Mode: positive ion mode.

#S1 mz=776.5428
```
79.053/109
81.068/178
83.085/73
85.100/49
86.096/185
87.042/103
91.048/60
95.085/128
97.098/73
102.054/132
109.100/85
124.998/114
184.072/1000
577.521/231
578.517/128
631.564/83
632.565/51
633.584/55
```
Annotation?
Tentative composition C41H79NO10P+. It comes off at 374 s.
Fragment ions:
m/z 79.053 C6H7+
m/z 81.068 C6H9+
m/z 83.085 C6H11+
m/z 85.100 C6H13+
m/z 86.096 C5H12N+
m/z 87.042 C4H7O2+
m/z 95.085 C7H11+
m/z 102.054 C4H8NO2+
m/z 109.100 C8H13+
m/z 124.998 C2H6O4P+
m/z 184.072 C5H15NO4P+
m/z 577.521 C37H69O4+ (C4H10NO6P lost)

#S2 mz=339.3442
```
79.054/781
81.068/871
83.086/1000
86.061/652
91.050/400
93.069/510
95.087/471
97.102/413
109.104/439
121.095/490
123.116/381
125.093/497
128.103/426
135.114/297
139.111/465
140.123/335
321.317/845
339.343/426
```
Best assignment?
By mass alone: 121.095 C4H13N2O2+, 97.102 C7H13+, 86.061 C4H8NO+, 83.086 C6H11+, 79.054 C6H7+. No formula scored well. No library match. It comes off at 291 s.

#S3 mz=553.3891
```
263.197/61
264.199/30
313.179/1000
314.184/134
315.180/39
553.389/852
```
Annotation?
Likely formula C30H58O5S ([M+Na]+, ion C30H58NaO5S+). It comes off at 339 s.
Structure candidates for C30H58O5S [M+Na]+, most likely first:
Didodecyl 3,3'-sulphinylbispropionate, CCCCCCCCCCCCOC(=O)CC[S+]([O-])CCC(=O)OCCCCCCCCCCCC (0.37)
not listed (0.63)

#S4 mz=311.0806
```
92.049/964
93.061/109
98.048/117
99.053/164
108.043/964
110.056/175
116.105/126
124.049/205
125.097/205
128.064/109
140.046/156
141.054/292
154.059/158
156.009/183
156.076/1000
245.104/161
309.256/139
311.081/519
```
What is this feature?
Likely Sulfadimethoxine, COc1cc(NS(=O)(=O)c2ccc(N)cc2)nc(OC)n1 (C12H14N4O4S, [M+H]+). Class: Benzene and substituted derivatives. It comes off at 282 s.
Structure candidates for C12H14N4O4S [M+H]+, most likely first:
Sulfadimethoxine, COc1cc(NS(=O)(=O)c2ccc(N)cc2)nc(OC)n1 (0.75)
sulphamoprine, COc1cc(OC)nc(NS(=O)(=O)c2ccc(N)cc2)n1 (0.15)
Sulfadoxine, COc1ncnc(NS(=O)(=O)c2ccc(N)cc2)c1OC (0.05)
not listed (0.05)
Fragment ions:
m/z 92.049 C6H6N+
m/z 108.043 C6H6NO+
m/z 124.049 C5H6N3O+ (C7H9NO3S lost)
m/z 141.054 C7H9O3+ (C5H6N4OS lost)
m/z 154.059 C6H8N3O2+ (C6H7NO2S lost)
m/z 156.076 C6H10N3O2+ (C6H5NO2S lost)
m/z 245.104 C12H13N4O2+ (H2O2S lost)
m/z 311.081 precursor

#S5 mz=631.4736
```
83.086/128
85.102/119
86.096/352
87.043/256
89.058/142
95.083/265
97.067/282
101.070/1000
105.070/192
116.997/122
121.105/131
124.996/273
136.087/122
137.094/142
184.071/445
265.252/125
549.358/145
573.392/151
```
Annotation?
By mass alone: 105.070 C8H9+, 101.070 C4H9N2O+, 89.058 C4H9O2+, 87.043 C4H7O2+, 86.096 C5H12N+, 85.102 C6H13+, 83.086 C6H11+. No formula scored well. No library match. It comes off at 340 s.

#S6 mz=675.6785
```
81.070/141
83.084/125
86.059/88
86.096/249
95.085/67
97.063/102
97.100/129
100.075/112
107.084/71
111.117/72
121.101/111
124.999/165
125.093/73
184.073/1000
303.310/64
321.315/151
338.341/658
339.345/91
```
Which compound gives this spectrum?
Possibly a dimer of the ion at 338.341. By mass alone: 111.117 C8H15+, 97.100 C7H13+, 86.096 C5H12N+, 86.059 C4H8NO+, 83.084 C6H11+, 81.070 C6H9+. No formula scored well. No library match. It comes off at 287 s.

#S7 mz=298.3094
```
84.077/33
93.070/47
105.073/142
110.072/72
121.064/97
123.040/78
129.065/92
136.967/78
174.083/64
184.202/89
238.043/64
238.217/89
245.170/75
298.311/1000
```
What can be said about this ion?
Tentative composition C19H40NO+. This scan alone may not settle the call. It comes off at 275 s.

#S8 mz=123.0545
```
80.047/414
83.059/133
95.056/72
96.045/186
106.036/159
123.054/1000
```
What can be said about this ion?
The ion is C6H7N2O+. This scan alone may not settle the call. It comes off at 295 s.

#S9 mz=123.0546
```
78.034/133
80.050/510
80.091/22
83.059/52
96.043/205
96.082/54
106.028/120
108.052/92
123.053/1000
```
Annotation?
Likely Nicotinamide, NC(=O)c1cccnc1 (C6H6N2O, [M+H]+). Class: Pyridines and derivatives. It comes off at 320 s.
Structure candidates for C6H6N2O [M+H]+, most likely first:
Nicotinamide, NC(=O)c1cccnc1 (0.87)
not listed (0.13)
Fragment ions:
m/z 78.034 C5H4N+ (CH3NO lost)
m/z 80.050 C5H6N+ (HNCO lost)
m/z 96.043 C5H6NO+ (HCN lost)
m/z 106.028 C6H4NO+ (NH3 lost)
m/z 123.053 precursor

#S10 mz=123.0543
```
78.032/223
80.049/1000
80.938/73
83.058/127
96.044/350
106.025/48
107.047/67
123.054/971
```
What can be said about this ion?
Likely Nicotinamide, NC(=O)c1cccnc1 (C6H6N2O, [M+H]+). Class: Pyridines and derivatives. It comes off at 352 s.
Structure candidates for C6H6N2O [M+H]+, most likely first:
Nicotinamide, NC(=O)c1cccnc1 (0.88)
not listed (0.12)
Fragment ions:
m/z 78.032 C5H4N+ (CH3NO lost)
m/z 80.049 C5H6N+ (HNCO lost)
m/z 96.044 C5H6NO+ (HCN lost)
m/z 123.054 precursor

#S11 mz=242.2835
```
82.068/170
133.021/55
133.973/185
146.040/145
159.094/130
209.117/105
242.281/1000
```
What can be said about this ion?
Tentative composition C16H36N+. It comes off at 323 s.

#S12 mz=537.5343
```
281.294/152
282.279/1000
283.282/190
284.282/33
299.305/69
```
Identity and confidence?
[M+H]+ of C34H68N2O2; a weak lead is N-[2-(hexadecanoylamino)ethyl]hexadecanamide, CCCCCCCCCCCCCCCC(=O)NCCNC(=O)CCCCCCCCCCCCCCC or something close to it. It comes off at 375 s.
Structure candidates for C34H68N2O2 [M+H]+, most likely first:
N-[2-(hexadecanoylamino)ethyl]hexadecanamide, CCCCCCCCCCCCCCCC(=O)NCCNC(=O)CCCCCCCCCCCCCCC (0.68)
not listed (0.32)
Fragment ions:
m/z 281.294 C18H37N2+
m/z 282.279 C18H36NO+
m/z 299.305 C18H39N2O+

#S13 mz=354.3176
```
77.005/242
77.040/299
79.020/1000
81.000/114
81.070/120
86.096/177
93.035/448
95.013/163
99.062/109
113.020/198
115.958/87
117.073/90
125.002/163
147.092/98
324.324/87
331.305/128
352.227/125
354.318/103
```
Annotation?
By mass alone: 86.096 C5H12N+, 81.070 C6H9+. Commonly read as 86.096 (leucine or isoleucine immonium), though other structures fit. No formula scored well. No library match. It comes off at 278 s.

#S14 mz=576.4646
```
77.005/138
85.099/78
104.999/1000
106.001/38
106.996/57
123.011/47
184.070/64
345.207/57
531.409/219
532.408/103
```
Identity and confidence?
Tentative composition C32H66NO5S+. It comes off at 338 s.
Structure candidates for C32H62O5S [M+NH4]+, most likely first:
CCCCCCCCCCCCCCOC(=O)CCS(=O)CCC(=O)OCCCCCCCCCCCC (in silico) (0.10)
not listed (0.90)
Fragment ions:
m/z 77.005 C2H5OS+
m/z 85.099 C6H13+
m/z 104.999 C3H5O2S+
m/z 106.996 C2H3O5+
m/z 123.011 C3H7O3S+
m/z 531.409 C30H59O5S+ (C2H7N lost)

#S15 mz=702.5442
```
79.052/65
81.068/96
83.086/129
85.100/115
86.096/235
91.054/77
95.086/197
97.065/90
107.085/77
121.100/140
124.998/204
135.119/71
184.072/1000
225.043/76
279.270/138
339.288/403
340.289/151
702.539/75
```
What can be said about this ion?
Tentative composition C39H77NO7P+. Class: Glycerophospholipids. It comes off at 352 s.
Fragment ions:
m/z 79.052 C6H7+
m/z 83.086 C6H11+
m/z 85.100 C6H13+
m/z 86.096 C5H12N+
m/z 91.054 C7H7+
m/z 95.086 C7H11+
m/z 97.065 C6H9O+
m/z 107.085 C8H11+
m/z 121.100 C9H13+
m/z 124.998 C2H6O4P+
m/z 184.072 C5H15NO4P+
m/z 339.288 C21H39O3+
m/z 702.539 precursor

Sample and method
Species: Mus musculus
MS platform: maXis
Preparation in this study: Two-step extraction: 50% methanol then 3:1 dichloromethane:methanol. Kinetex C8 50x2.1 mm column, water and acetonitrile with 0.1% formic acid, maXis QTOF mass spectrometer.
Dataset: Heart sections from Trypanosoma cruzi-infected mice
